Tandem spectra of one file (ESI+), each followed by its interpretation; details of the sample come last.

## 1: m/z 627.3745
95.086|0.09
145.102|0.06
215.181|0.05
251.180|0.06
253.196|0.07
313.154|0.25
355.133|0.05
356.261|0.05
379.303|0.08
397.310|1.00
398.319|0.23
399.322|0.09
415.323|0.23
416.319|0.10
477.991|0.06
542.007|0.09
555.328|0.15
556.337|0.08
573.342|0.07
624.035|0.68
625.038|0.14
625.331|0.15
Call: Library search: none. Formula: undetermined. Fragments with one fitting formula: 145.102 C11H13+, 95.086 C7H11+. Retention time: 5.6 min.

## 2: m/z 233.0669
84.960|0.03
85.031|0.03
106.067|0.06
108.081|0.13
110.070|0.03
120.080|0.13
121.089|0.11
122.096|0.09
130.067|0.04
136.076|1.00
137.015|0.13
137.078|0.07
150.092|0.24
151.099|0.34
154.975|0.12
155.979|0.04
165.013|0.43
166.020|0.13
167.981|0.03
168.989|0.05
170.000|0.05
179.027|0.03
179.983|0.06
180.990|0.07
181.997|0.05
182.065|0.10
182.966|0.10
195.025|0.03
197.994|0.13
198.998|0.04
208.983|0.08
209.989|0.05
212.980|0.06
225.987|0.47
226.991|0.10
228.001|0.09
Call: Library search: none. Formula: undetermined. Fragments with one fitting formula: 122.096 C8H12N+, 120.080 C8H10N+. Retention time: 3.0 min.

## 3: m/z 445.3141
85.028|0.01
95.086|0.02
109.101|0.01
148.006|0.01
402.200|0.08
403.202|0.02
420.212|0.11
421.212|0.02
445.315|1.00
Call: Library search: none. Formula: undetermined. Fragments with one fitting formula: 109.101 C8H13+, 95.086 C7H11+, 85.028 C4H5O2+. Retention time: 6.7 min.

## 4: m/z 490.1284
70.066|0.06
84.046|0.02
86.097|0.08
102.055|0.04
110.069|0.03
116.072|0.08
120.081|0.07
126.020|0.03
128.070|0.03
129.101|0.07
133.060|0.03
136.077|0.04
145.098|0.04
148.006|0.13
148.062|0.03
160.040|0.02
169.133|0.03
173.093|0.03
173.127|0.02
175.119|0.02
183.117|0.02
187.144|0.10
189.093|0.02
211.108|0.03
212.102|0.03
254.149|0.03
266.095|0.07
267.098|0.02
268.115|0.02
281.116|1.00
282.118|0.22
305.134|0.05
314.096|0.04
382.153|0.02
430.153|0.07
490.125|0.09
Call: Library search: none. Formula: undetermined. Fragments with one fitting formula: 120.081 C8H10N+, 86.097 C5H12N+, 70.066 C4H8N+. Retention time: 3.4 min.

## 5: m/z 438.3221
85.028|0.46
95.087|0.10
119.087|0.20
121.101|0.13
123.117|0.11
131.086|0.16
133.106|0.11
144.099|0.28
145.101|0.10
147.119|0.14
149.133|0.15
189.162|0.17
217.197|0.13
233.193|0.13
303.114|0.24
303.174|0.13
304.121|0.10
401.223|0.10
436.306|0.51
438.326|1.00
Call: Best ion formula, uncertain: C25H44NO5+. Retention time: 5.9 min.

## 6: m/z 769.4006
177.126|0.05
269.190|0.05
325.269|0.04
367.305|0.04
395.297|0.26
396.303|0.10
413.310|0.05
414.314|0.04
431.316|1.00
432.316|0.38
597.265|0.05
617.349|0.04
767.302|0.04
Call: Best ion formula, uncertain: C39H61O15+. Likely class: Steroids and steroid derivatives. Retention time: 5.2 min.
Fragment ions: 269.190 C19H25O+; 395.297 C27H39O2+; 431.316 C27H43O4+; 617.349 C38H49O7+ (loss of CH12O8)

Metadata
Sample origin: Acinonyx jubatus
Acquired on: maXis
Study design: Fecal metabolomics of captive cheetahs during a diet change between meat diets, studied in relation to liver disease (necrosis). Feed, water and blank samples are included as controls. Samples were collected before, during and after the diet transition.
Health: healthy
Method: C18 positive ESI maXis
Material: feces
Treatment: original diet (Special Beef)
Study: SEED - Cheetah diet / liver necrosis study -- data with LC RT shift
